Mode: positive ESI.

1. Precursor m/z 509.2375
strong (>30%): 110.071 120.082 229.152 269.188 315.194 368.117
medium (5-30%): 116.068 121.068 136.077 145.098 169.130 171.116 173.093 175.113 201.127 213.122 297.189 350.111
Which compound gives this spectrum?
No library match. Formula: undetermined. Observed at 270 s.

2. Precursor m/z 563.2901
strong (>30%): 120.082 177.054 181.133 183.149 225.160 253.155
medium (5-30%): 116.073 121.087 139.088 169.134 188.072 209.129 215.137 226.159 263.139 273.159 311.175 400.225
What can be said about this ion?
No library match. Formula: undetermined. Small ions: 169.134 C9H17N2O+. Observed at 280 s.

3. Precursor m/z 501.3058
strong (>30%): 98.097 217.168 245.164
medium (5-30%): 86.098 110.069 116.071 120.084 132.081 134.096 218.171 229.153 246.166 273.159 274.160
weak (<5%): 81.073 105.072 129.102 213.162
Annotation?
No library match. Formula: undetermined. Small ions: 134.096 C9H12N+, 132.081 C9H10N+, 116.071 C5H10NO2+, 98.097 C6H12N+. Observed at 271 s.

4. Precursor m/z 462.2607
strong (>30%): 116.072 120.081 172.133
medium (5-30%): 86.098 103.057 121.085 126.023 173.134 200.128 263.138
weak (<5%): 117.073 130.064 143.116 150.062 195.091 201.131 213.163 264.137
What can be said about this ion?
Ion formula probably C24H36N3O6+. (p = 0.57). Observed at 255 s.
Assigned peaks: 116.072 C5H10NO2+; 172.133 C9H18NO2+; 200.128 C10H18NO3+; 263.138 C14H19N2O3+

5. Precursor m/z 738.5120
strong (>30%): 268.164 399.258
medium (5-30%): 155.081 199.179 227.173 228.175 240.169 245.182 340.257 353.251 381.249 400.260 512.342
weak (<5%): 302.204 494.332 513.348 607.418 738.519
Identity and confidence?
Ion C37H68N7O8+, likely [M+H]+ of C37H67N7O8; structure open. Class: Carboxylic acids and derivatives. (p = 0.86). Observed at 289 s.
Assigned peaks: 155.081 C7H11N2O2+; 199.179 C11H23N2O+; 240.169 C12H22N3O2+; 268.164 C13H22N3O3+; 738.519 C37H68N7O8+ precursor

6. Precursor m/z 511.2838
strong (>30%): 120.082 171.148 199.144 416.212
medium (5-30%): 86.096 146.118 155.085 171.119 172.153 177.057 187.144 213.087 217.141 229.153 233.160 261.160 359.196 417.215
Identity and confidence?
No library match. Formula: undetermined. Small ions: 155.085 C12H11+, 146.118 C7H16NO2+, 86.096 C5H12N+. Often a marker: 86.096 (leucine or isoleucine immonium); isomers are possible. Observed at 257 s.

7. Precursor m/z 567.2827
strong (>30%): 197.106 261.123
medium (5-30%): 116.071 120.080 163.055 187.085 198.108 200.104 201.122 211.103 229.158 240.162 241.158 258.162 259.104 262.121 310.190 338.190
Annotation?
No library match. Formula: undetermined. Small ions: 116.071 C5H10NO2+. Observed at 276 s.

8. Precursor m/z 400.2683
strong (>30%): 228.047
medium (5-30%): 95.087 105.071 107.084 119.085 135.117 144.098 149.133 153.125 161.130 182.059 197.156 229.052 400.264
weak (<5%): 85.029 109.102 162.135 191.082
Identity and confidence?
Ion formula probably C21H38NO6+. This scan alone may not settle the call. Much of the strong signal is not assigned to this ion. Observed at 287 s.

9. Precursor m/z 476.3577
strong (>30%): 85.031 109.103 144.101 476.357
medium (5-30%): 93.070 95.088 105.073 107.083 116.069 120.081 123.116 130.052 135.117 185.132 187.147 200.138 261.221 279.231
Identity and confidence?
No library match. Formula: undetermined. Small ions: 135.117 C10H15+, 123.116 C9H15+, 116.069 C5H10NO2+, 93.070 C7H9+. Observed at 269 s.

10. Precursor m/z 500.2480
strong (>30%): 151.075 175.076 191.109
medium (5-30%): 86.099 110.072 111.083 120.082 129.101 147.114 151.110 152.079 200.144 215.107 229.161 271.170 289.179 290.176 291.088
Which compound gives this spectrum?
Ion formula probably C24H38NO10+. (p = 0.59). Observed at 287 s.
Assigned peaks: 151.075 C9H11O2+; 175.076 C11H11O2+; 200.144 C14H18N+; 215.107 C14H15O2+; 271.170 C18H23O2+; 289.179 C18H25O3+; 290.176 C17H24NO3+

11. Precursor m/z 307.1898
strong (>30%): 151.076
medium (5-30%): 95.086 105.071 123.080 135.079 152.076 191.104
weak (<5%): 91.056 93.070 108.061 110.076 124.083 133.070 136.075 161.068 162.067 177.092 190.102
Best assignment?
Tentatively 5'-Carboxy-gamma-chromanol, Cc1c(O)cc2c(c1C)OC(C)(CCCC(C)C(=O)O)CC2 (C18H26O4, [M+H]+). (p = 0.56). Observed at 287 s.
Assigned peaks: 95.086 C7H11+; 105.071 C8H9+; 123.080 C8H11O+; 135.079 C9H11O+; 151.076 C9H11O2+
Chance of each structure for C18H26O4 [M+H]+: 5'-Carboxy-gamma-chromanol, Cc1c(O)cc2c(c1C)OC(C)(CCCC(C)C(=O)O)CC2 (0.56); Cc1cc(O)c(C)c2c1OC(C)(CCCC(C)C(=O)O)CC2 (in silico) (0.03); none of these (0.41)

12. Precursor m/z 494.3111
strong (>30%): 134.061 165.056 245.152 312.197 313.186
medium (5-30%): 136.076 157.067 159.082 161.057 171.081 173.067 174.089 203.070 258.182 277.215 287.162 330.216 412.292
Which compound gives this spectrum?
Ion formula probably C27H44NO7+. The call may need more than this one scan. Observed at 290 s.

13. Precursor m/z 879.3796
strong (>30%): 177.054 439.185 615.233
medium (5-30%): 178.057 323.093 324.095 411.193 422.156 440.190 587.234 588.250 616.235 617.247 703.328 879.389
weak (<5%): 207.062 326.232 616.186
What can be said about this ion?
Ion C48H55N4O12+, likely [M+H]+ of C48H54N4O12; structure open. (p = 0.73). Observed at 280 s.
Assigned peaks: 177.054 C10H9O3+; 879.389 C48H55N4O12+ precursor

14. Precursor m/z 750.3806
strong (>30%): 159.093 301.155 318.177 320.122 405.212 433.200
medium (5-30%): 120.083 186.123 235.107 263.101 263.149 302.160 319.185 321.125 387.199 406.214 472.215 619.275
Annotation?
Ion C38H52N7O9+, likely [M+H]+ of C38H51N7O9; structure open. Class: Polypeptides. (p = 0.85). Observed at 285 s.
Assigned peaks: 186.123 C8H16N3O2+; 235.107 C12H15N2O3+; 263.101 C13H15N2O4+; 301.155 C17H21N2O3+; 318.177 C12H24N5O5+; 320.122 C15H18N3O5+; 619.275 C33H39N4O8+

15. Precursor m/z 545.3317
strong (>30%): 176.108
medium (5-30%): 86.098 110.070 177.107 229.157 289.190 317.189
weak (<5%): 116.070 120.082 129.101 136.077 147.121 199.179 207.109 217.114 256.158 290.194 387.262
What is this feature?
Ion C29H45N4O6+, likely [M+H]+ of C29H44N4O6; structure open. (p = 0.75). Observed at 264 s.
Assigned peaks: 110.070 C5H8N3+; 116.070 C5H10NO2+; 176.108 C11H14NO+; 199.179 C11H23N2O+; 289.190 C17H25N2O2+

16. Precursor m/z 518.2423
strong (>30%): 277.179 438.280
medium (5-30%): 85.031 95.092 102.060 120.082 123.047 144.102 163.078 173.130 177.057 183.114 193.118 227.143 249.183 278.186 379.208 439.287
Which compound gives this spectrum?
Ion C24H40NO9S+, likely [M+H]+ of C24H39NO9S; structure open. This scan alone may not settle the call. (p = 0.76). Observed at 289 s.
Assigned peaks: 123.047 C4H11O2S+; 144.102 C7H14NO2+; 163.078 C7H15O2S+; 177.057 C7H13O3S+; 227.143 C16H19O+; 249.183 C16H25O2+; 277.179 C17H25O3+; 278.186 C17H26O3+•; 379.208 C21H31O6+
Chance of each structure for C24H39NO9S [M+H]+: C[N+](C)(C)CC(CC(=O)[O-])OC(=O)CCCCCCCCCCc1cc(O)cc(OS(=O)(=O)O)c1 (in silico) (0.16); none of these (0.84)

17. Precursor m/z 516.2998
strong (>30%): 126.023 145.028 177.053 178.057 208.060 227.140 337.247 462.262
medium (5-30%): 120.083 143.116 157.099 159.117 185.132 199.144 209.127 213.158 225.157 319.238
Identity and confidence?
[M+H]+ of C26H45NO7S; probably taurohyocholic acid, CC(CCC(=O)NCCS(=O)(=O)O)C1CCC2C3C(O)C(O)C4CC(O)CCC4(C)C3CCC12C or a near isomer. Class: Steroids and steroid derivatives. (p = 0.77). Observed at 260 s.
Assigned peaks: 145.028 C9H5O2+; 159.117 C12H15+; 177.053 C10H9O3+; 185.132 C14H17+; 208.060 C10H10NO4+
Chance of each structure for C26H45NO7S [M+H]+: taurohyocholic acid, CC(CCC(=O)NCCS(=O)(=O)O)C1CCC2C3C(O)C(O)C4CC(O)CCC4(C)C3CCC12C (0.34); CC(CCC(=O)NCCS(=O)(=O)O)C1CCC2C3(O)CCC4CC(O)CCC4(C)C3CC(O)C12C (0.15); none of these (0.51)

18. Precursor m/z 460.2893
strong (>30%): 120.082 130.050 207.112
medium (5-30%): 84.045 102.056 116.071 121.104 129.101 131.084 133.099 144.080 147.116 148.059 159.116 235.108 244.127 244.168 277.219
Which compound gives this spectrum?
Ion formula probably C23H42NO8+. This scan alone may not settle the call. (p = 0.85). Observed at 273 s.
Assigned peaks: 84.045 C4H6NO+; 116.071 C5H10NO2+; 130.050 C5H8NO3+; 144.080 C10H10N+; 147.116 C11H15+; 148.059 C5H10NO4+; 159.116 C12H15+; 244.168 C16H22NO+

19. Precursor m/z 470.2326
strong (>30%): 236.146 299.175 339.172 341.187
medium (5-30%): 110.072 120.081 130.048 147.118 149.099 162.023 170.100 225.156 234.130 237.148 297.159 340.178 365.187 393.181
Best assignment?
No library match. Formula: undetermined. Small ions: 147.118 C11H15+. Observed at 288 s.

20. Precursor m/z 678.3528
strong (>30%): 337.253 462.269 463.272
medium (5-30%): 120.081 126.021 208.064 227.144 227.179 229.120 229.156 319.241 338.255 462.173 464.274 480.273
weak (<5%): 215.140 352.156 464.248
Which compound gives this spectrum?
Tentatively CC(CCC(=O)NCCS(=O)(=O)O)C1CCC2C3C(O)CC4CC(OC5OC(CO)C(O)C(O)C5O)CCC4(C)C3CC(O)C12C or a related isomer (C32H55NO12S, [M+H]+). Class: Steroids and steroid derivatives. (p = 0.52). Observed at 262 s.
Assigned peaks: 126.021 C2H8NO3S+; 208.064 C7H14NO4S+; 227.144 C16H19O+; 227.179 C17H23+; 229.120 C15H17O2+; 319.241 C24H31+; 462.269 C22H40NO9+; 464.248 C21H38NO10+; 480.273 C29H38NO5+
Chance of each structure for C32H55NO12S [M+H]+: CC(CCC(=O)NCCS(=O)(=O)O)C1CCC2C3C(O)CC4CC(OC5OC(CO)C(O)C(O)C5O)CCC4(C)C3CC(O)C12C (0.43); none of these (0.57)

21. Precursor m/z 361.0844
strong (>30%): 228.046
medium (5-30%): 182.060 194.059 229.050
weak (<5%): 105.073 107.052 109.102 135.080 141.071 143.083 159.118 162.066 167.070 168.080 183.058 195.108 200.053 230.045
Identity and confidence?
Ion C17H17N2O5S+, likely [M+H]+ of C17H16N2O5S; structure open. (p = 0.77). Observed at 277 s.
Assigned peaks: 182.060 C12H8NO+; 194.059 C13H8NO+; 228.046 C13H10NOS+

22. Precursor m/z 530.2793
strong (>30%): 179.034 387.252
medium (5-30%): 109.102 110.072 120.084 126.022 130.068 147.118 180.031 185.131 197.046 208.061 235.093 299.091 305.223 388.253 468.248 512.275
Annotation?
Ion formula probably C26H44NO8S+. This scan alone may not settle the call. (p = 0.75). Observed at 265 s.
Assigned peaks: 109.102 C8H13+; 147.118 C11H15+; 179.034 C9H7O4+; 180.031 C5H10NO4S+; 185.131 C14H17+; 197.046 C6H13O5S+; 208.061 C10H10NO4+; 387.252 C24H35O4+

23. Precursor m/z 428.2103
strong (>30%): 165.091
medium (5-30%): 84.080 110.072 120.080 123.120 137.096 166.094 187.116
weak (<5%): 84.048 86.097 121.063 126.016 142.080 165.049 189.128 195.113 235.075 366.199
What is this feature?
Ion formula probably C21H34NO6S+. Class: Benzopyrans. (p = 0.87). Observed at 273 s.
Assigned peaks: 84.080 C5H10N+; 86.097 C5H12N+; 137.096 C9H13O+; 165.091 C10H13O2+; 187.116 C10H19OS+; 189.128 C13H17O+

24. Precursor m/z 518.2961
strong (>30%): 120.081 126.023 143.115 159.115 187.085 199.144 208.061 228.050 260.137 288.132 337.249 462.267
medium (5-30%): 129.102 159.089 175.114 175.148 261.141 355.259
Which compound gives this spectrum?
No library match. Formula: undetermined. Observed at 252 s.

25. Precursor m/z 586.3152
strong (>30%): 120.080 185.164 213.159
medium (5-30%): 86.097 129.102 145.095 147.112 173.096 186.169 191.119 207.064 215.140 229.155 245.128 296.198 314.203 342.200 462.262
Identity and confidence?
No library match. Formula: undetermined. Small ions: 147.112 C6H15N2O2+, 86.097 C5H12N+. Observed at 262 s.

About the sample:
Species: Mus musculus
MS platform: maXis
Background: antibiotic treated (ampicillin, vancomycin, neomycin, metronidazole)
Health: healthy
Method: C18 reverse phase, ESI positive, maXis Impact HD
Material: caecum
Extract: methanol-water (7:3)
Treatment: gavage of Taurocholic acid
Project: Antibiotic Mice All Tissue
Keywords: Antibiotics, Bile Acids, Mice tissue
